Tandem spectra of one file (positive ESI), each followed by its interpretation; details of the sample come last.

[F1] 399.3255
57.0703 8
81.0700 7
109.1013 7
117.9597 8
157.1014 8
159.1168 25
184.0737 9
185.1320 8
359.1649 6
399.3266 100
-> Small ions: 159.1168 C12H15+, 157.1014 C12H13+, 109.1013 C8H13+, 81.0700 C6H9+, 57.0703 C4H9+. Observed at 470 s.

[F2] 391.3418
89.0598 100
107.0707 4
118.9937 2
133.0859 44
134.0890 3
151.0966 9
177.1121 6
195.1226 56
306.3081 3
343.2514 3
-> Likely 2-[2-[2-(2-tetradecoxyethoxy)ethoxy]ethoxy]ethanol, CCCCCCCCCCCCCCOCCOCCOCCOCCO or a close isomer (C22H46O5, [M+H]+). Class: Organooxygen compounds. Observed at 470 s.
Possible structures for C22H46O5 [M+H]+ (probability): 2-[2-[2-(2-tetradecoxyethoxy)ethoxy]ethoxy]ethanol, CCCCCCCCCCCCCCOCCOCCOCCOCCO 0.72; none of these 0.28
Fragment ions: 195.1226 C8H19O5+ loss of C14H28; 151.0966 C6H15O4+

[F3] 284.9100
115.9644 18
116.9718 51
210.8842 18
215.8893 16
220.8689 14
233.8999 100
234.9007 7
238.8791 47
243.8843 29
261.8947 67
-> Reads as inorganic or metal-containing ion. Observed at 470 s.

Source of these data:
Sample origin: Mus musculus
MS platform: Q Exactive
Preparation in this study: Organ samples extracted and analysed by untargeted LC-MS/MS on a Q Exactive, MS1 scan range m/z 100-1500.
Material: lung
Sex: female
Project: ABX 3D Mouse Plates 22-28
Tags: 3DMouse
MassIVE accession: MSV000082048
